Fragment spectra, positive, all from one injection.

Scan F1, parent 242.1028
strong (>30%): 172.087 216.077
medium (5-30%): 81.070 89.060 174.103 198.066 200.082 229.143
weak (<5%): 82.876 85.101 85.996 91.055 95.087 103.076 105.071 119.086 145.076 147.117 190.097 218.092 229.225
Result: Fragments with one fitting formula: 174.103 C10H12N3+, 172.087 C10H10N3+, 89.060 C4H9O2+, 81.070 C6H9+. Formula: undetermined. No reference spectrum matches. Eluted at 3 s.

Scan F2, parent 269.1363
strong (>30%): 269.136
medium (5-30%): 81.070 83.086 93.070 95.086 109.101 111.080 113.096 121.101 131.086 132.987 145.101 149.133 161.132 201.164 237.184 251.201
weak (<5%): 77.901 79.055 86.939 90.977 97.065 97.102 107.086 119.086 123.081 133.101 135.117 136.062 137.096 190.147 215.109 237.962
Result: Fragments with one fitting formula: 145.101 C11H13+, 136.062 C5H6N5+, 133.101 C10H13+, 131.086 C10H11+, 119.086 C9H11+, 113.096 C7H13O+, 109.101 C8H13+, 107.086 C8H11+, 97.102 C7H13+, 97.065 C6H9O+, 95.086 C7H11+, 93.070 C7H9+, 83.086 C6H11+, 81.070 C6H9+, 79.055 C6H7+. Often a marker: 136.062 (protonated adenine); isomers are possible. Formula: undetermined. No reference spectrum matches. Eluted at 455 s.

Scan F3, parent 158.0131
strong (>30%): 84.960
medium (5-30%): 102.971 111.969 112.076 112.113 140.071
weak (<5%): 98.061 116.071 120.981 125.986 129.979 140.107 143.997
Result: Likely inorganic or metal-containing ion. Eluted at 20 s.

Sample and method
Source: Mus musculus
MS platform: Q Exactive
Study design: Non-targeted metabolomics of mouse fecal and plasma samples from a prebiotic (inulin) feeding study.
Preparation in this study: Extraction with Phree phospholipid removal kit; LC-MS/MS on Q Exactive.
Extract: Phree phospholipid removal kit
Material: plasma
Treatment: inulin prebiotic
Project: Plasma and Fecal Samples
